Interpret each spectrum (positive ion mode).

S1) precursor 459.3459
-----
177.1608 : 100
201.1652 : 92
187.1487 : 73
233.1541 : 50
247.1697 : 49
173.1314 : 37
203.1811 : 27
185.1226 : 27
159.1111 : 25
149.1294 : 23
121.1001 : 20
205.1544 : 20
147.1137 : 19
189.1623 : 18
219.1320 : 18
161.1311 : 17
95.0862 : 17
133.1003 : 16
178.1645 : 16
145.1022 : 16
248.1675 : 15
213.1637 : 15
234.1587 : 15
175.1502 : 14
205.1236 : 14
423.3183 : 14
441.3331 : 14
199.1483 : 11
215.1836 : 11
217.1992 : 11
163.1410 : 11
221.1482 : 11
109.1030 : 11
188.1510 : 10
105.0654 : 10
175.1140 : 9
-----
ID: C29H47O4+; most likely C29H46O4 as [M+H]+. No structure assigned. Class: Prenol lipids. Retention 6.3 min.
Peak formulas, by exact mass: m/z 441.3331 C29H45O3+; m/z 247.1697 C16H23O2+; m/z 233.1541 C15H21O2+; m/z 213.1637 C16H21+; m/z 205.1236 C13H17O2+; m/z 203.1811 C15H23+; m/z 201.1652 C15H21+; m/z 199.1483 C15H19+; m/z 189.1623 C14H21+; m/z 187.1487 C14H19+; m/z 173.1314 C13H17+; m/z 161.1311 C12H17+; m/z 145.1022 C11H13+; m/z 133.1003 C10H13+; m/z 121.1001 C9H13+; m/z 95.0862 C7H11+

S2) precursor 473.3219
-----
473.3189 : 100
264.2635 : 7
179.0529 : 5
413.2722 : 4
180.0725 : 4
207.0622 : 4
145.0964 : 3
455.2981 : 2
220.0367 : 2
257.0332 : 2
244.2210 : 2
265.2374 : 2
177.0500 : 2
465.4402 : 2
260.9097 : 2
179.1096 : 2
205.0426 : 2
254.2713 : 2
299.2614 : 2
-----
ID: Best ion formula, uncertain: C27H46NaO5+. A better scan would help confirm this. Retention 6.6 min.

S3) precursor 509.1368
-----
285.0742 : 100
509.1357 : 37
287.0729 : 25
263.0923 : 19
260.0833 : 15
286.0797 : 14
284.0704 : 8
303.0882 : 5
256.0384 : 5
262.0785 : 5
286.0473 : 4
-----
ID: Ranked ion formulas (unconfirmed): C22H25N2O12+ 0.22. Retention 6.7 min.

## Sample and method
Source given for the study: animalia
MS platform: maXis
Preparation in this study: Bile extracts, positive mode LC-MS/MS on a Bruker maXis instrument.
Material: bile
Method: positive mode LC-MS/MS, maXis
Project: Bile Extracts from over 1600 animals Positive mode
